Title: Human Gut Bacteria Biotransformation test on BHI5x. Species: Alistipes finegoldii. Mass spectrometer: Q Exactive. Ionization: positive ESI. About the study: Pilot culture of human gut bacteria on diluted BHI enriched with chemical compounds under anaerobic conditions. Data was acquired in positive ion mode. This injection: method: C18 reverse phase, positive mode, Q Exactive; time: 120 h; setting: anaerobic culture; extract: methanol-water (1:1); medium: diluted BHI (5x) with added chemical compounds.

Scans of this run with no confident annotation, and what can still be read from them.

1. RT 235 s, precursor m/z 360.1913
Peak: 70.0655, Intensity: 1000 (C4H8N+)
Peak: 86.0966, Intensity: 80 (C5H12N+)
Peak: 116.0708, Intensity: 193 (C5H10NO2+)
Peak: 120.0809, Intensity: 289 (C8H10N+)
Peak: 201.1235, Intensity: 38
Peak: 213.1237, Intensity: 399 (C10H17N2O3+)
Peak: 217.1339, Intensity: 504 (C13H17N2O+)
Peak: 245.1288, Intensity: 332 (C14H17N2O2+)
Peak: 263.1395, Intensity: 35
Peak: 360.1922, Intensity: 64 (precursor)
Annotation: [M+H]+ of C19H25N3O4; probably Phe-Pro-Pro, NC(Cc1ccccc1)C(=O)N1CCCC1C(=O)N1CCCC1C(=O)O or a near isomer. Class: Polypeptides. Estimated probability 0.74.
Structure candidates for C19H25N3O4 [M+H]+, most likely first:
- Phe-Pro-Pro, NC(Cc1ccccc1)C(=O)N1CCCC1C(=O)N1CCCC1C(=O)O: 0.74
- not listed: 0.26

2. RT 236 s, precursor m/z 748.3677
Peak: 70.0655, Intensity: 1000 (C4H8N+)
Peak: 84.0811, Intensity: 217 (C5H10N+)
Peak: 116.0706, Intensity: 47 (C5H10NO2+)
Peak: 129.1024, Intensity: 262 (C6H13N2O+)
Peak: 130.0871, Intensity: 78 (C6H12NO2+)
Peak: 147.1129, Intensity: 217 (C6H15N2O2+)
Peak: 167.0824, Intensity: 95 (C8H11N2O2+)
Peak: 185.0919, Intensity: 159 (C8H13N2O3+)
Peak: 217.1340, Intensity: 333 (C13H17N2O+)
Peak: 226.1552, Intensity: 213 (C11H20N3O2+)
Peak: 233.0960, Intensity: 160
Peak: 244.1659, Intensity: 677 (C11H22N3O3+)
Peak: 245.1291, Intensity: 105 (C14H17N2O2+)
Peak: 261.0901, Intensity: 165 (C10H17N2O4S+)
Annotation: [M+H]+ of C35H53N7O9S; probably CSCCC(NC(=O)C(N)CCC(=O)O)C(=O)N1CCCC1C(=O)NC(Cc1ccccc1)C(=O)N1CCCC1C(=O)NC(CCCCN)C(=O)O or a near isomer. Estimated probability 0.78.
Structure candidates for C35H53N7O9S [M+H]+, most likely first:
- CSCCC(NC(=O)C(N)CCC(=O)O)C(=O)N1CCCC1C(=O)NC(Cc1ccccc1)C(=O)N1CCCC1C(=O)NC(CCCCN)C(=O)O: 0.78
- not listed: 0.22

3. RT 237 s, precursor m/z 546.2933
Peak: 70.0656, Intensity: 1000 (C4H8N+)
Peak: 72.0812, Intensity: 80 (C4H10N+)
Peak: 115.0868, Intensity: 26
Peak: 116.0708, Intensity: 223 (C5H10NO2+)
Peak: 136.0759, Intensity: 160 (C8H10NO+)
Peak: 143.1181, Intensity: 130 (C7H15N2O+)
Peak: 171.1133, Intensity: 51 (C8H15N2O2+)
Peak: 233.1289, Intensity: 874 (C13H17N2O2+)
Peak: 261.1239, Intensity: 604 (C14H17N2O3+)
Peak: 268.1662, Intensity: 36
Peak: 279.1341, Intensity: 73 (C14H19N2O4+)
Peak: 376.1873, Intensity: 222 (C19H26N3O5+)
Annotation: [M+H]+ of C27H39N5O7; a weak lead is CC(N)C(=O)NC(C(=O)N1CCCC1C(=O)NC(Cc1ccc(O)cc1)C(=O)N1CCCC1C(=O)O)C(C)C or something close to it. Class: Polypeptides. Estimated probability 0.58.
Structure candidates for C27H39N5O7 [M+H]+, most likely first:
- CC(N)C(=O)NC(C(=O)N1CCCC1C(=O)NC(Cc1ccc(O)cc1)C(=O)N1CCCC1C(=O)O)C(C)C: 0.58
- not listed: 0.42

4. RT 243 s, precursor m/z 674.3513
Peak: 70.0656, Intensity: 1000 (C4H8N+)
Peak: 72.0812, Intensity: 117 (C4H10N+)
Peak: 86.0968, Intensity: 51 (C5H12N+)
Peak: 120.0809, Intensity: 161 (C8H10N+)
Peak: 136.0749, Intensity: 48
Peak: 143.1183, Intensity: 56 (C7H15N2O+)
Peak: 147.0768, Intensity: 259 (C5H11N2O3+)
Peak: 217.1339, Intensity: 85 (C13H17N2O+)
Peak: 226.1187, Intensity: 66 (C10H16N3O3+)
Peak: 227.1031, Intensity: 49 (C10H15N2O4+)
Peak: 233.1290, Intensity: 130 (C13H17N2O2+)
Peak: 244.1296, Intensity: 890 (C10H18N3O4+)
Peak: 245.1283, Intensity: 67 (C14H17N2O2+)
Peak: 261.1236, Intensity: 49 (C14H17N2O3+)
Annotation: [M+H]+ of C32H47N7O9; a weak lead is CC(N)C(=O)NC(C(=O)N1CCCC1C(=O)NC(Cc1ccc(O)cc1)C(=O)N1CCCC1C(=O)NC(CCC(N)=O)C(=O)O)C(C)C or something close to it. Class: Carboxylic acids and derivatives. Estimated probability 0.52.
Structure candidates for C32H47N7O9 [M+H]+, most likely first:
- CC(N)C(=O)NC(C(=O)N1CCCC1C(=O)NC(Cc1ccc(O)cc1)C(=O)N1CCCC1C(=O)NC(CCC(N)=O)C(=O)O)C(C)C: 0.46
- not listed: 0.54

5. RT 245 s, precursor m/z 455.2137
Peak: 70.0655, Intensity: 857 (C4H8N+)
Peak: 72.0811, Intensity: 301 (C4H10N+)
Peak: 84.0446, Intensity: 410 (C4H6NO+)
Peak: 86.0967, Intensity: 49 (C5H12N+)
Peak: 102.0551, Intensity: 798 (C4H8NO2+)
Peak: 118.0864, Intensity: 261 (C5H12NO2+)
Peak: 181.0973, Intensity: 557 (C9H13N2O2+)
Peak: 183.1131, Intensity: 840 (C9H15N2O2+)
Peak: 191.0815, Intensity: 38
Peak: 209.0923, Intensity: 422 (C10H13N2O3+)
Peak: 211.1080, Intensity: 57 (C10H15N2O3+)
Peak: 229.1188, Intensity: 1000 (C10H17N2O4+)
Peak: 247.1293, Intensity: 109 (C10H19N2O5+)
Peak: 338.1360, Intensity: 175
Annotation: C20H31N4O8+; most likely C20H30N4O8 as [M+H]+. No structure assigned. Class: Polypeptides. Estimated probability 0.87.
Structure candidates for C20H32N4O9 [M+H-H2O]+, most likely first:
- CC(C)C(NC(=O)C(CCC(=O)O)NC(=O)C1CCCN1C(=O)C(N)CCC(=O)O)C(=O)O (in silico): 0.10
- not listed: 0.90

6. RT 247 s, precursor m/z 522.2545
Peak: 70.0655, Intensity: 218 (C4H8N+)
Peak: 86.0602, Intensity: 693 (C4H8NO+)
Peak: 86.0966, Intensity: 123 (C5H12N+)
Peak: 120.0810, Intensity: 149 (C8H10N+)
Peak: 136.0759, Intensity: 127 (C8H10NO+)
Peak: 143.0818, Intensity: 191 (C6H11N2O2+)
Peak: 171.0766, Intensity: 345 (C7H11N2O3+)
Peak: 183.1495, Intensity: 62 (C10H19N2O+)
Peak: 189.1231, Intensity: 65 (C8H17N2O3+)
Peak: 193.0971, Intensity: 116 (C10H13N2O2+)
Peak: 211.1445, Intensity: 62 (C11H19N2O2+)
Peak: 261.1237, Intensity: 348 (C14H17N2O3+)
Peak: 262.1270, Intensity: 359
Peak: 302.1714, Intensity: 1000 (C13H24N3O5+)
Annotation: C24H36N5O8+; most likely C24H35N5O8 as [M+H]+. No structure assigned. This scan alone may not settle the call. Estimated probability 0.84.

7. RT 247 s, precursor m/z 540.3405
Peak: 70.0655, Intensity: 1000 (C4H8N+)
Peak: 86.0966, Intensity: 379 (C5H12N+)
Peak: 98.0602, Intensity: 141 (C5H8NO+)
Peak: 126.0552, Intensity: 132 (C6H8NO2+)
Peak: 183.1495, Intensity: 541 (C10H19N2O+)
Peak: 195.1127, Intensity: 33
Peak: 211.1444, Intensity: 427 (C11H19N2O2+)
Peak: 280.0971, Intensity: 69 (C17H14NO3+)
Peak: 308.1969, Intensity: 66 (C16H26N3O3+)
Peak: 312.1923, Intensity: 36
Peak: 330.2027, Intensity: 95 (C15H28N3O5+)
Peak: 421.2803, Intensity: 25
Peak: 427.2556, Intensity: 254 (C20H35N4O6+)
Peak: 540.3383, Intensity: 40 (precursor)
Annotation: [M+H]+ of C26H45N5O7; a weak lead is CCC(C)C(N)C(=O)N1CCCC1C(=O)N1CCCC1C(=O)NC(CC(C)C)C(=O)NC(C(=O)O)C(C)O or something close to it. Class: Polypeptides. Estimated probability 0.52.
Structure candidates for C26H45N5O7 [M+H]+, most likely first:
- CCC(C)C(N)C(=O)N1CCCC1C(=O)N1CCCC1C(=O)NC(CC(C)C)C(=O)NC(C(=O)O)C(C)O: 0.28
- CCC(C)C(N)C(=O)N1CCCC1C(=O)N1CCCC1C(=O)NC(C(=O)NC(C(=O)O)C(C)O)C(C)CC (in silico): 0.03
- CC(C)CC(N)C(=O)N1CCCC1C(=O)N1CCCC1C(=O)NC(CC(C)C)C(=O)NC(C(=O)O)C(C)O (in silico): 0.03
- not listed: 0.66

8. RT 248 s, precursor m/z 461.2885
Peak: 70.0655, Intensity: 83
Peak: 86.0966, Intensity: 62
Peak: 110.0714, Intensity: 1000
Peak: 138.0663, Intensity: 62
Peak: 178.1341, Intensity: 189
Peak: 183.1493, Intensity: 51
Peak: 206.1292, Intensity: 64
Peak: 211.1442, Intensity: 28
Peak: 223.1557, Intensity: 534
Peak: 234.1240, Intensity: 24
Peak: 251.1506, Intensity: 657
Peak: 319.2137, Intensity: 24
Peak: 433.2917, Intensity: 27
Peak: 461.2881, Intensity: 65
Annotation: Candidate ion formulas, none certain: C23H37N6O4+ 0.09. By mass alone: 138.0663 C6H8N3O+, 110.0714 C5H8N3+, 86.0966 C5H12N+, 70.0655 C4H8N+.

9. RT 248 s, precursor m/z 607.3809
Peak: 70.0655, Intensity: 592 (C4H8N+)
Peak: 72.0811, Intensity: 58 (C4H10N+)
Peak: 86.0965, Intensity: 30
Peak: 91.8888, Intensity: 37
Peak: 116.0710, Intensity: 130 (C5H10NO2+)
Peak: 169.1339, Intensity: 388 (C9H17N2O+)
Peak: 171.1497, Intensity: 37
Peak: 197.1287, Intensity: 645 (C10H17N2O2+)
Peak: 213.1028, Intensity: 25
Peak: 213.1237, Intensity: 1000 (C10H17N2O3+)
Peak: 296.1971, Intensity: 433 (C15H26N3O3+)
Peak: 367.2702, Intensity: 84
Peak: 395.2664, Intensity: 158 (C20H35N4O4+)
Peak: 475.2249, Intensity: 24
Annotation: [M+H]+ of C30H50N6O7; a weak lead is CC(C)C(NC(=O)C1CCCN1)C(=O)NC(C(=O)NC(C(=O)N1CCCC1C(=O)N1CCCC1C(=O)O)C(C)C)C(C)C or something close to it. Estimated probability 0.62.
Structure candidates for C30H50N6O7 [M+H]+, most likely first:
- CC(C)C(NC(=O)C1CCCN1)C(=O)NC(C(=O)NC(C(=O)N1CCCC1C(=O)N1CCCC1C(=O)O)C(C)C)C(C)C: 0.62
- not listed: 0.38

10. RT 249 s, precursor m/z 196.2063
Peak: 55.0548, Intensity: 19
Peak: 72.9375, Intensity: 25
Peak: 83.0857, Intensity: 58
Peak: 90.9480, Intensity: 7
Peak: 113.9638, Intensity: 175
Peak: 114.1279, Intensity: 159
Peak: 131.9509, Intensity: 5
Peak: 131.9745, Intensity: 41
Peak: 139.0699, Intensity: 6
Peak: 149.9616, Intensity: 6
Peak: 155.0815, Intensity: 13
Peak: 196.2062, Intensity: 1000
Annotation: Ion formula C13H26N+; adduct and structure open.

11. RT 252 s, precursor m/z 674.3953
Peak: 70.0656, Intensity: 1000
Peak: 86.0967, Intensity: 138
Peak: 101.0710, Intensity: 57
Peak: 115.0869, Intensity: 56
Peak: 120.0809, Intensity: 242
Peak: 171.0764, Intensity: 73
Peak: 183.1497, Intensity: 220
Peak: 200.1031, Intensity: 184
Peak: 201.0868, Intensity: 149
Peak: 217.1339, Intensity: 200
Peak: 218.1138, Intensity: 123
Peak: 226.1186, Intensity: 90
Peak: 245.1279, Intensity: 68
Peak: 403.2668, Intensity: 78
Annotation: By mass alone: 171.0764 C7H11N2O3+, 120.0809 C8H10N+, 115.0869 C5H11N2O+, 101.0710 C4H9N2O+, 86.0967 C5H12N+, 70.0656 C4H8N+.

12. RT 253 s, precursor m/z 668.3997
Peak: 70.0655, Intensity: 1000 (C4H8N+)
Peak: 86.0966, Intensity: 417 (C5H12N+)
Peak: 98.0602, Intensity: 174 (C5H8NO+)
Peak: 126.0550, Intensity: 111 (C6H8NO2+)
Peak: 147.0768, Intensity: 94 (C5H11N2O3+)
Peak: 183.1494, Intensity: 439 (C10H19N2O+)
Peak: 195.1133, Intensity: 60 (C10H15N2O2+)
Peak: 211.1444, Intensity: 281 (C11H19N2O2+)
Peak: 231.0982, Intensity: 37
Peak: 248.1242, Intensity: 96 (C9H18N3O5+)
Peak: 308.1973, Intensity: 91 (C16H26N3O3+)
Peak: 312.1917, Intensity: 36
Peak: 421.2799, Intensity: 36
Peak: 458.2603, Intensity: 31
Annotation: [M+H]+ of C31H53N7O9; a weak lead is CCC(C)C(N)C(=O)N1CCCC1C(=O)N1CCCC1C(=O)NC(CC(C)C)C(=O)NC(C(=O)NC(CCC(N)=O)C(=O)O)C(C)O or something close to it. Class: Polypeptides. Estimated probability 0.52.
Structure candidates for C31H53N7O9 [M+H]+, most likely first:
- CCC(C)C(N)C(=O)N1CCCC1C(=O)N1CCCC1C(=O)NC(CC(C)C)C(=O)NC(C(=O)NC(CCC(N)=O)C(=O)O)C(C)O: 0.20
- not listed: 0.80

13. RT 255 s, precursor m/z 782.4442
Peak: 70.0655, Intensity: 1000 (C4H8N+)
Peak: 86.0966, Intensity: 917 (C5H12N+)
Peak: 98.0602, Intensity: 285 (C5H8NO+)
Peak: 126.0551, Intensity: 304 (C6H8NO2+)
Peak: 147.0766, Intensity: 248 (C5H11N2O3+)
Peak: 183.1496, Intensity: 358 (C10H19N2O+)
Peak: 195.1133, Intensity: 196 (C10H15N2O2+)
Peak: 200.1396, Intensity: 769 (C9H18N3O2+)
Peak: 211.1445, Intensity: 287 (C11H19N2O2+)
Peak: 228.1344, Intensity: 241 (C10H18N3O3+)
Peak: 248.1243, Intensity: 353 (C9H18N3O5+)
Peak: 308.1968, Intensity: 402 (C16H26N3O3+)
Peak: 409.2481, Intensity: 172 (C25H33N2O3+)
Peak: 555.3140, Intensity: 408 (C25H43N6O8+)
Annotation: [M+H]+ of C35H59N9O11; a weak lead is CCC(C)C(NC(=O)C(N)CC(N)=O)C(=O)N1CCCC1C(=O)N1CCCC1C(=O)NC(CC(C)C)C(=O)NC(C(=O)NC(CCC(N)=O)C(=O)O)C(C)O or something close to it. Class: Polypeptides. Estimated probability 0.51.
Structure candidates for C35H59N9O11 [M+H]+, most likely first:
- CCC(C)C(NC(=O)C(N)CC(N)=O)C(=O)N1CCCC1C(=O)N1CCCC1C(=O)NC(CC(C)C)C(=O)NC(C(=O)NC(CCC(N)=O)C(=O)O)C(C)O: 0.10
- not listed: 0.90

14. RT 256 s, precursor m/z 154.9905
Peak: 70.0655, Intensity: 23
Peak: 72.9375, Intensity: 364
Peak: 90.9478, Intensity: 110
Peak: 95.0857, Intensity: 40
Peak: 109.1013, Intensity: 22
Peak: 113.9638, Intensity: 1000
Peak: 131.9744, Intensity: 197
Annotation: Likely inorganic or metal-containing ion. Estimated probability 0.80.

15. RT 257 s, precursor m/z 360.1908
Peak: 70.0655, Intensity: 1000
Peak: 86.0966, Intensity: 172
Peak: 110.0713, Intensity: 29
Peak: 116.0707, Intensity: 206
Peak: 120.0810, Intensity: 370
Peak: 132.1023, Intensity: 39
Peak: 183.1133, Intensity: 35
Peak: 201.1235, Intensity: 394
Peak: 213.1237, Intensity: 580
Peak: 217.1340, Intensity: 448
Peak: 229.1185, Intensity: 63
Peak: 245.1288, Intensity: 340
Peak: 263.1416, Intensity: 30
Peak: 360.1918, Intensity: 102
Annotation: By mass alone: 120.0810 C8H10N+, 116.0707 C5H10NO2+, 86.0966 C5H12N+, 70.0655 C4H8N+.

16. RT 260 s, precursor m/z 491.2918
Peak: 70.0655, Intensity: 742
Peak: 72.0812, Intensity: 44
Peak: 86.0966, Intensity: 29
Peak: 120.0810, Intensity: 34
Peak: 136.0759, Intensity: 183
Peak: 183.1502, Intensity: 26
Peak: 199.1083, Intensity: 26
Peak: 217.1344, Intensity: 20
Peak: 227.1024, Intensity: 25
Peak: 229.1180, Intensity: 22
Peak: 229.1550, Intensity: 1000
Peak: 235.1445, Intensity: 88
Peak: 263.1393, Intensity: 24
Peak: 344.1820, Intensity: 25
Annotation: Candidate ion formulas, none certain: C30H39N2O4+ 0.38. By mass alone: 136.0759 C8H10NO+, 70.0655 C4H8N+.

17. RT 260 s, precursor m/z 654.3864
Peak: 70.0655, Intensity: 810 (C4H8N+)
Peak: 86.0967, Intensity: 428 (C5H12N+)
Peak: 98.0600, Intensity: 152 (C5H8NO+)
Peak: 126.0551, Intensity: 158 (C6H8NO2+)
Peak: 183.1495, Intensity: 454 (C10H19N2O+)
Peak: 195.1134, Intensity: 86 (C10H15N2O2+)
Peak: 200.1399, Intensity: 333 (C9H18N3O2+)
Peak: 211.1442, Intensity: 278 (C11H19N2O2+)
Peak: 228.1341, Intensity: 100 (C10H18N3O3+)
Peak: 308.1978, Intensity: 136 (C16H26N3O3+)
Peak: 312.1916, Intensity: 68 (C15H26N3O4+)
Peak: 325.1877, Intensity: 91 (C15H25N4O4+)
Peak: 330.2028, Intensity: 149 (C15H28N3O5+)
Peak: 427.2558, Intensity: 1000 (C20H35N4O6+)
Annotation: [M+H]+ of C30H51N7O9; a weak lead is CCC(C)C(NC(=O)C(N)CC(N)=O)C(=O)N1CCCC1C(=O)N1CCCC1C(=O)NC(CC(C)C)C(=O)NC(C(=O)O)C(C)O or something close to it. Class: Polypeptides. Estimated probability 0.52.
Structure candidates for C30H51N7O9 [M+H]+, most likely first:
- CCC(C)C(NC(=O)C(N)CC(N)=O)C(=O)N1CCCC1C(=O)N1CCCC1C(=O)NC(CC(C)C)C(=O)NC(C(=O)O)C(C)O: 0.52
- CC(C)CC(NC(=O)C1CCCN1C(=O)C1CCCN1C(=O)C(CC(C)C)NC(=O)C(N)CC(N)=O)C(=O)NC(C(=O)O)C(C)O: 0.06
- CCC(C)C(NC(=O)C1CCCN1C(=O)C1CCCN1C(=O)C(NC(=O)C(N)CC(N)=O)C(C)CC)C(=O)NC(C(=O)O)C(C)O (in silico): 0.03
- not listed: 0.39

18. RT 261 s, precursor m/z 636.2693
Peak: 70.0655, Intensity: 901 (C4H8N+)
Peak: 86.0603, Intensity: 221 (C4H8NO+)
Peak: 116.0707, Intensity: 176 (C5H10NO2+)
Peak: 120.0815, Intensity: 122 (C8H10N+)
Peak: 143.0816, Intensity: 154 (C6H11N2O2+)
Peak: 167.0811, Intensity: 154 (C8H11N2O2+)
Peak: 171.0768, Intensity: 246 (C7H11N2O3+)
Peak: 196.0607, Intensity: 348 (C9H10NO4+)
Peak: 213.0880, Intensity: 126 (C9H13N2O4+)
Peak: 217.1339, Intensity: 1000 (C13H17N2O+)
Peak: 245.1287, Intensity: 459 (C14H17N2O2+)
Peak: 259.0757, Intensity: 246
Peak: 277.0867, Intensity: 188 (C18H13O3+)
Peak: 360.1920, Intensity: 253
Annotation: C29H42N5O9S+; most likely C29H41N5O9S as [M+H]+. No structure assigned. Class: Polypeptides. Estimated probability 0.85.
Structure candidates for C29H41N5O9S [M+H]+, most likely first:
- CS(=O)CCC(NC(=O)C(N)CCC(=O)O)C(=O)N1CCCC1C(=O)NC(Cc1ccccc1)C(=O)N1CCCC1C(=O)O (in silico): 0.15
- not listed: 0.85

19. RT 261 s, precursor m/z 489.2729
Peak: 70.0655, Intensity: 1000 (C4H8N+)
Peak: 86.0966, Intensity: 182 (C5H12N+)
Peak: 98.0602, Intensity: 71 (C5H8NO+)
Peak: 116.0705, Intensity: 161 (C5H10NO2+)
Peak: 136.0759, Intensity: 470 (C8H10NO+)
Peak: 183.1494, Intensity: 207 (C10H19N2O+)
Peak: 211.1444, Intensity: 248 (C11H19N2O2+)
Peak: 229.1553, Intensity: 79 (C11H21N2O3+)
Peak: 233.1288, Intensity: 307 (C13H17N2O2+)
Peak: 261.1236, Intensity: 163 (C14H17N2O3+)
Peak: 279.1352, Intensity: 138 (C14H19N2O4+)
Peak: 326.2088, Intensity: 55
Peak: 374.2071, Intensity: 72 (C20H28N3O4+)
Peak: 489.2703, Intensity: 64 (precursor)
Annotation: [M+H]+ of C25H36N4O6; a weak lead is CC(C)CC(N)C(=O)N1CCCC1C(=O)NC(Cc1ccc(O)cc1)C(=O)N1CCCC1C(=O)O or something close to it. Class: Polypeptides. Estimated probability 0.67.
Structure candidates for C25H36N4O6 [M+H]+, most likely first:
- CC(C)CC(N)C(=O)N1CCCC1C(=O)NC(Cc1ccc(O)cc1)C(=O)N1CCCC1C(=O)O: 0.67
- CCC(C)C(N)C(=O)N1CCCC1C(=O)NC(Cc1ccc(O)cc1)C(=O)N1CCCC1C(=O)O (in silico): 0.04
- not listed: 0.29

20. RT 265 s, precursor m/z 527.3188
Peak: 70.0655, Intensity: 771 (C4H8N+)
Peak: 72.0811, Intensity: 65 (C4H10N+)
Peak: 86.0604, Intensity: 55 (C4H8NO+)
Peak: 86.0966, Intensity: 511 (C5H12N+)
Peak: 127.0872, Intensity: 172 (C6H11N2O+)
Peak: 143.1181, Intensity: 143 (C7H15N2O+)
Peak: 155.0817, Intensity: 711 (C7H11N2O2+)
Peak: 157.1339, Intensity: 77 (C8H17N2O+)
Peak: 171.1135, Intensity: 95 (C8H15N2O2+)
Peak: 189.1236, Intensity: 171 (C8H17N2O3+)
Peak: 240.1697, Intensity: 72
Peak: 246.1461, Intensity: 49
Peak: 268.1653, Intensity: 201 (C13H22N3O3+)
Peak: 343.1980, Intensity: 1000 (C15H27N4O5+)
Annotation: C24H43N6O7+; most likely C24H42N6O7 as [M+H]+. No structure assigned. Class: Polypeptides. Estimated probability 0.84.

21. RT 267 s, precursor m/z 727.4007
Peak: 70.0655, Intensity: 665 (C4H8N+)
Peak: 72.0811, Intensity: 152 (C4H10N+)
Peak: 86.0966, Intensity: 184 (C5H12N+)
Peak: 118.0863, Intensity: 68 (C5H12NO2+)
Peak: 127.0867, Intensity: 148 (C6H11N2O+)
Peak: 155.0817, Intensity: 620 (C7H11N2O2+)
Peak: 186.1240, Intensity: 245 (C8H16N3O2+)
Peak: 197.1287, Intensity: 78 (C10H17N2O2+)
Peak: 215.1391, Intensity: 82 (C10H19N2O3+)
Peak: 256.1295, Intensity: 127 (C11H18N3O4+)
Peak: 284.1245, Intensity: 1000 (C12H18N3O5+)
Peak: 369.2140, Intensity: 175
Peak: 397.2088, Intensity: 230
Peak: 514.2883, Intensity: 230 (C23H40N5O8+)
Annotation: Tentative composition C32H55N8O11+. Estimated probability 0.64.

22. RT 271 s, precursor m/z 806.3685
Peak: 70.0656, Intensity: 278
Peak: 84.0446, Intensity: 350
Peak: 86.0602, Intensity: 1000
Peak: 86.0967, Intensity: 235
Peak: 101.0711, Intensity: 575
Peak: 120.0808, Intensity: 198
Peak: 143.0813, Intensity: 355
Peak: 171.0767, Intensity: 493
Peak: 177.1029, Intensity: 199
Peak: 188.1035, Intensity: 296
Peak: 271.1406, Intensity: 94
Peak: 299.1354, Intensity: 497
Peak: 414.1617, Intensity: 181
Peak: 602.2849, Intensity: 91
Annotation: By mass alone: 171.0767 C7H11N2O3+, 143.0813 C6H11N2O2+, 120.0808 C8H10N+, 101.0711 C4H9N2O+, 86.0967 C5H12N+, 86.0602 C4H8NO+, 84.0446 C4H6NO+, 70.0656 C4H8N+.

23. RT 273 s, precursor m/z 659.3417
Peak: 70.0655, Intensity: 874 (C4H8N+)
Peak: 72.0811, Intensity: 40 (C4H10N+)
Peak: 120.0809, Intensity: 42 (C8H10N+)
Peak: 141.1023, Intensity: 21
Peak: 143.1180, Intensity: 33
Peak: 148.0606, Intensity: 21
Peak: 169.0977, Intensity: 20
Peak: 171.1131, Intensity: 38
Peak: 217.1339, Intensity: 275 (C13H17N2O+)
Peak: 245.1128, Intensity: 1000 (C10H17N2O5+)
Peak: 268.1656, Intensity: 56 (C13H22N3O3+)
Peak: 387.2408, Intensity: 27
Peak: 415.2358, Intensity: 20
Peak: 489.2350, Intensity: 40
Annotation: [M+H]+ of C32H46N6O9; a weak lead is CC(NC(=O)C(N)C(C)C)C(=O)N1CCCC1C(=O)NC(Cc1ccccc1)C(=O)N1CCCC1C(=O)NC(CCC(=O)O)C(=O)O or something close to it. Class: Carboxylic acids and derivatives. Estimated probability 0.65.
Structure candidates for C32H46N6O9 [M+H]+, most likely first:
- CC(NC(=O)C(N)C(C)C)C(=O)N1CCCC1C(=O)NC(Cc1ccccc1)C(=O)N1CCCC1C(=O)NC(CCC(=O)O)C(=O)O: 0.65
- not listed: 0.35

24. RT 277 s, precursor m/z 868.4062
Peak: 70.0656, Intensity: 1000 (C4H8N+)
Peak: 86.0967, Intensity: 141 (C5H12N+)
Peak: 102.0552, Intensity: 97 (C4H8NO2+)
Peak: 126.0552, Intensity: 55 (C6H8NO2+)
Peak: 130.0505, Intensity: 58 (C5H8NO3+)
Peak: 195.1127, Intensity: 270 (C10H15N2O2+)
Peak: 199.1082, Intensity: 91 (C9H15N2O3+)
Peak: 216.0977, Intensity: 57 (C8H14N3O4+)
Peak: 227.1023, Intensity: 243 (C10H15N2O4+)
Peak: 278.1132, Intensity: 115 (C13H16N3O4+)
Peak: 296.1252, Intensity: 224
Peak: 296.1614, Intensity: 140
Peak: 324.1556, Intensity: 377 (C15H22N3O5+)
Peak: 329.1811, Intensity: 70 (C13H29O9+)
Annotation: C37H58N9O15+; most likely C37H57N9O15 as [M+H]+. No structure assigned. Class: Polypeptides. Estimated probability 0.86.

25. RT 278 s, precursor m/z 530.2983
Peak: 70.0655, Intensity: 1000 (C4H8N+)
Peak: 72.0811, Intensity: 101 (C4H10N+)
Peak: 116.0707, Intensity: 212 (C5H10NO2+)
Peak: 120.0809, Intensity: 124 (C8H10N+)
Peak: 141.1024, Intensity: 37
Peak: 143.1181, Intensity: 66 (C7H15N2O+)
Peak: 169.0975, Intensity: 45 (C8H13N2O2+)
Peak: 171.1131, Intensity: 70 (C8H15N2O2+)
Peak: 217.1339, Intensity: 819 (C13H17N2O+)
Peak: 245.1288, Intensity: 566 (C14H17N2O2+)
Peak: 263.1394, Intensity: 94 (C14H19N2O3+)
Peak: 268.1660, Intensity: 77 (C13H22N3O3+)
Peak: 360.1922, Intensity: 235 (C19H26N3O4+)
Peak: 387.2397, Intensity: 40
Annotation: C27H40N5O6+; most likely C27H39N5O6 as [M+H]+. No structure assigned. Class: Polypeptides. Estimated probability 0.90.
Structure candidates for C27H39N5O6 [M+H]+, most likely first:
- CC(NC(=O)C(N)C(C)C)C(=O)N1CCCC1C(=O)NC(Cc1ccccc1)C(=O)N1CCCC1C(=O)O: 0.30
- not listed: 0.70

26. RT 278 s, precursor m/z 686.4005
Peak: 70.0656, Intensity: 1000 (C4H8N+)
Peak: 86.0966, Intensity: 77 (C5H12N+)
Peak: 112.0870, Intensity: 260 (C5H10N3+)
Peak: 127.0869, Intensity: 85 (C6H11N2O+)
Peak: 140.0819, Intensity: 45 (C6H10N3O+)
Peak: 154.0977, Intensity: 80 (C7H12N3O+)
Peak: 155.0820, Intensity: 132 (C7H11N2O2+)
Peak: 157.1090, Intensity: 131 (C6H13N4O+)
Peak: 169.1086, Intensity: 466 (C7H13N4O+)
Peak: 197.1035, Intensity: 118 (C8H13N4O2+)
Peak: 217.1344, Intensity: 65 (C13H17N2O+)
Peak: 229.1552, Intensity: 291 (C11H21N2O3+)
Peak: 413.2322, Intensity: 61 (C25H33O5+)
Peak: 686.4041, Intensity: 53 (precursor)
Annotation: [M+H]+ of C33H51N9O7; a weak lead is CCC(C)C(NC(=O)C1CCCN1C(=O)C(Cc1ccccc1)NC(=O)C1CCCN1C(=O)CNC(=O)C(N)CCCNC(=N)N)C(=O)O or something close to it. Class: Polypeptides. Estimated probability 0.59.
Structure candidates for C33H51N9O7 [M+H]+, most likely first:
- CCC(C)C(NC(=O)C1CCCN1C(=O)C(Cc1ccccc1)NC(=O)C1CCCN1C(=O)CNC(=O)C(N)CCCNC(=N)N)C(=O)O: 0.59
- not listed: 0.41

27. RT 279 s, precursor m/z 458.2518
Peak: 70.0655, Intensity: 824 (C4H8N+)
Peak: 86.0965, Intensity: 88 (C5H12N+)
Peak: 112.0871, Intensity: 416 (C5H10N3+)
Peak: 127.0870, Intensity: 136 (C6H11N2O+)
Peak: 140.0820, Intensity: 102 (C6H10N3O+)
Peak: 155.0814, Intensity: 162 (C7H11N2O2+)
Peak: 157.1085, Intensity: 277 (C6H13N4O+)
Peak: 169.1087, Intensity: 590 (C7H13N4O+)
Peak: 197.1037, Intensity: 391 (C8H13N4O2+)
Peak: 217.1345, Intensity: 142 (C13H17N2O+)
Peak: 311.1803, Intensity: 132
Peak: 413.2289, Intensity: 148 (C21H29N6O3+)
Peak: 430.2566, Intensity: 1000 (C21H32N7O3+)
Peak: 458.2517, Intensity: 853 (precursor)
Annotation: Tentative composition C22H32N7O4+. Class: Carboxylic acids and derivatives. Estimated probability 0.80.
Structure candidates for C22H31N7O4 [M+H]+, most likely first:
- N=C(N)NCCCC1NC(=O)CNC(=O)C2CCCN2C(=O)C(Cc2ccccc2)NC1=O (in silico): 0.08
- N=C(N)NCCCC1NC(=O)C(Cc2ccccc2)NC(=O)C2CCCN2C(=O)CNC1=O (in silico): 0.04
- not listed: 0.88

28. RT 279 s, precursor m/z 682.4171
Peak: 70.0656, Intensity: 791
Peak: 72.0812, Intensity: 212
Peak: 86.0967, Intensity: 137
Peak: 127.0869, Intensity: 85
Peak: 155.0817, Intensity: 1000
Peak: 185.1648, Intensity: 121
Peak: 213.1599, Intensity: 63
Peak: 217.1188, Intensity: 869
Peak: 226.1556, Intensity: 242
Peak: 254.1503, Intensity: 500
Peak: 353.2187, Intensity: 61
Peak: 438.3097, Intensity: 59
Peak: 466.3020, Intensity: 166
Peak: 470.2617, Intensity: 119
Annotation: By mass alone: 155.0817 C7H11N2O2+, 127.0869 C6H11N2O+, 86.0967 C5H12N+, 72.0812 C4H10N+, 70.0656 C4H8N+.

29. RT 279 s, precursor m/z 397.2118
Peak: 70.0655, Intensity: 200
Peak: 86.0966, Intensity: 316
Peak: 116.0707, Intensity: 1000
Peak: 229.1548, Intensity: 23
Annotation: Candidate ion formulas, none certain: C23H29N2O4+ 0.15. By mass alone: 116.0707 C5H10NO2+, 86.0966 C5H12N+, 70.0655 C4H8N+.
